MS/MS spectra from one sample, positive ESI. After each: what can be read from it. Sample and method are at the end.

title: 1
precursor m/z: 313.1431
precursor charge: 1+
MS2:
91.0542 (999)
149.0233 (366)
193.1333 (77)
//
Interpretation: [M+H]+ of C19H20O4; probably Benzyl butyl phthalate, CCCCOC(=O)c1ccccc1C(=O)OCc1ccccc1 or a near isomer. Likely class: Benzene and substituted derivatives. (p = 0.86). Elutes at 12.9 min. Collision energy 40.
Candidates for C19H20O4 [M+H]+, with the chance of each: Benzyl butyl phthalate, CCCCOC(=O)c1ccccc1C(=O)OCc1ccccc1: 86% | something else: 14%
Annotated peaks: m/z 149.0233 C8H5O3+ | m/z 91.0542 C7H7+

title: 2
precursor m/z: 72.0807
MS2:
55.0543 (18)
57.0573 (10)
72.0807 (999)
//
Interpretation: Composition C4H10N+; not identified further. Possibly formed in the source. (p = 1.00). Elutes at 13.0 min. Collision energy 40.
Annotated peaks: m/z 72.0807 precursor | m/z 55.0543 C4H7+ (NH3 lost)

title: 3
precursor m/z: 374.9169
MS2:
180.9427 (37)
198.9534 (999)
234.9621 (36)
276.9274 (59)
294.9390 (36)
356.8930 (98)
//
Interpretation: Likely inorganic or metal-containing ion. (p = 0.80). Elutes at 13.0 min. Collision energy 40.

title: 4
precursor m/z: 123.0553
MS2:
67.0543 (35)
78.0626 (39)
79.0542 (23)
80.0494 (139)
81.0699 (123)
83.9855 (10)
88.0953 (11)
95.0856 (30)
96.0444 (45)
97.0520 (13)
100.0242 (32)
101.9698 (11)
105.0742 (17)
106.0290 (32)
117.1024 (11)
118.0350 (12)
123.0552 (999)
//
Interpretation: [M+H]+ of C6H6N2O; a weak lead is Nicotinamide, NC(=O)c1cccnc1 or something close to it. The spectrum may be mixed. Elutes at 12.9 min. Collision energy 40.

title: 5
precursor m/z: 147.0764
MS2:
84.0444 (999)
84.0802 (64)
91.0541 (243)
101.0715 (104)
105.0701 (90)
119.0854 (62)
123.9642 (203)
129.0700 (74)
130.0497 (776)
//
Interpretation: [M+H]+ of C5H10N2O3; a weak lead is Glutamine, NC(=O)CCC(N)C(=O)O or something close to it. Likely class: Carboxylic acids and derivatives. (p = 0.69). Elutes at 13.0 min. Collision energy 40.
Candidates for C5H10N2O3 [M+H]+, with the chance of each: Glutamine, NC(=O)CCC(N)C(=O)O: 46% | something else: 54%
Annotated peaks: m/z 130.0497 C5H8NO3+ (NH3 lost) | m/z 101.0715 C4H9N2O+ (CH2O2 lost) | m/z 84.0444 C4H6NO+ (CH5NO2 lost)

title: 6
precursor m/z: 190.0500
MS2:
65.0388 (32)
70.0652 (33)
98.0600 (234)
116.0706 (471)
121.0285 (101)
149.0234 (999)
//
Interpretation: Ion formula probably C10H8NO3+. (p = 0.86) The spectrum may be mixed. Elutes at 13.0 min. Collision energy 40.
Annotated peaks: m/z 149.0234 C8H5O3+ (C2H3N lost) | m/z 121.0285 C7H5O2+ (C3H3NO lost)

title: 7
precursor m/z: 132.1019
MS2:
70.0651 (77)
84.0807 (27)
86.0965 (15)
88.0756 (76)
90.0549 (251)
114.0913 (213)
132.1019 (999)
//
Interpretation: [M+H]+ of C6H13NO2; a weak lead is 4-(2-Hydroxyethyl)morpholine, OCCN1CCOCC1 or something close to it. (p = 0.52). Elutes at 12.9 min. Collision energy 40.
Candidates for C6H13NO2 [M+H]+, with the chance of each: 4-(2-Hydroxyethyl)morpholine, OCCN1CCOCC1: 52% | something else: 48%
Annotated peaks: m/z 132.1019 precursor | m/z 114.0913 C6H12NO+ (H2O lost) | m/z 90.0549 C3H8NO2+ (C3H6 lost) | m/z 88.0756 C4H10NO+ (C2H4O lost) | m/z 86.0965 C5H12N+ (CH2O2 lost) | m/z 84.0807 C5H10N+ (CH4O2 lost) | m/z 70.0651 C4H8N+ (C2H6O2 lost)

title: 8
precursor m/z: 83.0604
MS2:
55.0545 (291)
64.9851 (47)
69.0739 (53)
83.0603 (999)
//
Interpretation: Composition C4H7N2+; not identified further. Elutes at 13.0 min. Collision energy 40.

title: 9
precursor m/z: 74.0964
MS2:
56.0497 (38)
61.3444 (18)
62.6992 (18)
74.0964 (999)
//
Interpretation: Composition C4H12N+; not identified further. A better scan would help confirm this. The spectrum may be mixed. Elutes at 12.9 min. Collision energy 40.

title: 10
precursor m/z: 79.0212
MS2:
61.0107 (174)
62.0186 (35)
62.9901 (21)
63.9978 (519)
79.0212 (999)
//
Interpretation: [M+H]+ of C2H6OS; best candidate, uncertain: Dimethyl sulfoxide, C[S+](C)[O-]. (p = 0.65). Elutes at 13.0 min. Collision energy 40.
Candidates for C2H6OS [M+H]+, with the chance of each: Dimethyl sulfoxide, C[S+](C)[O-]: 65% | something else: 35%
Annotated peaks: m/z 79.0212 precursor | m/z 61.0107 C2H5S+ (H2O lost)

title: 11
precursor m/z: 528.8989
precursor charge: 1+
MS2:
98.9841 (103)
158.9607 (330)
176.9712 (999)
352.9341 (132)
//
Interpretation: Likely inorganic or metal-containing ion. (p = 0.80). Elutes at 12.9 min. Collision energy 40.

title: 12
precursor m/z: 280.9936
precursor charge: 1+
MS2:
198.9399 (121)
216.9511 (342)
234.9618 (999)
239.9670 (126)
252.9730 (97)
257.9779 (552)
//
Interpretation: Likely inorganic or metal-containing ion. (p = 0.80). Elutes at 13.0 min. Collision energy 40.

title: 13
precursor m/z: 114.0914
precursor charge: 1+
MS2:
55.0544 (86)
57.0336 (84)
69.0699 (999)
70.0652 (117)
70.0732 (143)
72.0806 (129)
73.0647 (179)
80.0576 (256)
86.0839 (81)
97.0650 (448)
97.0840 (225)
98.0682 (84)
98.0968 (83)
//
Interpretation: Ion C6H12NO+, likely [M+H]+ of C6H11NO; structure open. (p = 0.86). Elutes at 13.0 min. Collision energy 40.
Annotated peaks: m/z 97.0650 C6H9O+ (NH3 lost) | m/z 73.0647 C4H9O+ (C2H3N lost) | m/z 72.0806 C4H10N+ (C2H2O lost) | m/z 70.0652 C4H8N+ (C2H4O lost) | m/z 69.0699 C5H9+ (CH3NO lost) | m/z 57.0336 C3H5O+ (C3H7N lost) | m/z 55.0544 C4H7+ (C2H5NO lost)

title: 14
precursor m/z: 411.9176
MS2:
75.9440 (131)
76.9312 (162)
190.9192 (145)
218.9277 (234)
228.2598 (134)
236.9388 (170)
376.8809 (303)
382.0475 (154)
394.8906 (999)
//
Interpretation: Likely inorganic or metal-containing ion. (p = 0.80). Elutes at 13.0 min. Collision energy 40.

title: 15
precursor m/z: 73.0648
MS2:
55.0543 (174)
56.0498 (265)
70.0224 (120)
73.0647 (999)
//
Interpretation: Ion C4H9O+, likely [M+H]+ of C4H8O; structure open. Elutes at 13.0 min. Collision energy 40.

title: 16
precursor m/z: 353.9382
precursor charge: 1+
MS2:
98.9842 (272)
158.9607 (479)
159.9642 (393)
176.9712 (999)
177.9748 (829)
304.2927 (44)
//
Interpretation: Likely inorganic or metal-containing ion. (p = 0.80). Elutes at 13.0 min. Collision energy 40.

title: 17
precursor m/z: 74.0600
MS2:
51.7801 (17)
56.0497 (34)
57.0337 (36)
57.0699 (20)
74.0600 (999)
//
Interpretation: Ion C3H8NO+, likely [M+H]+ of C3H7NO; structure open. (p = 0.96) The spectrum may be mixed. Elutes at 13.0 min. Collision energy 40.
Candidates for C3H7NO [M+H]+, with the chance of each: Propanamide, CCC(N)=O: 20% | Aminoacetone, CC(=O)CN: 20% | something else: 60%
Annotated peaks: m/z 74.0600 precursor | m/z 57.0337 C3H5O+ (NH3 lost) | m/z 56.0497 C3H6N+ (H2O lost)

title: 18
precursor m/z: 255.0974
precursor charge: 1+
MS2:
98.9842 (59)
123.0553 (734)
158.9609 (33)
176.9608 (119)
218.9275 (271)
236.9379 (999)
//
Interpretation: Mass differences fit C5H8O4 to 123.0553. Small ions: 123.0553 C6H7N2O+. Formula: undetermined. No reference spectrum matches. The spectrum may be mixed. Elutes at 13.0 min. Collision energy 40.

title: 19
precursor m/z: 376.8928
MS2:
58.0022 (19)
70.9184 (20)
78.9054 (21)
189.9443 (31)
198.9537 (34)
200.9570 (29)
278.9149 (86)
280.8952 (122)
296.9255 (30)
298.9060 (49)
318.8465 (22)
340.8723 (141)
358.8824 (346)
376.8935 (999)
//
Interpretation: Likely inorganic or metal-containing ion. (p = 0.80). Elutes at 12.9 min. Collision energy 40.

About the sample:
Mass spectrometer: Thermo Q Exactive HF-X Orbitrap
Run type: pooled QC
Method: data-dependent MS/MS, positive mode
Sample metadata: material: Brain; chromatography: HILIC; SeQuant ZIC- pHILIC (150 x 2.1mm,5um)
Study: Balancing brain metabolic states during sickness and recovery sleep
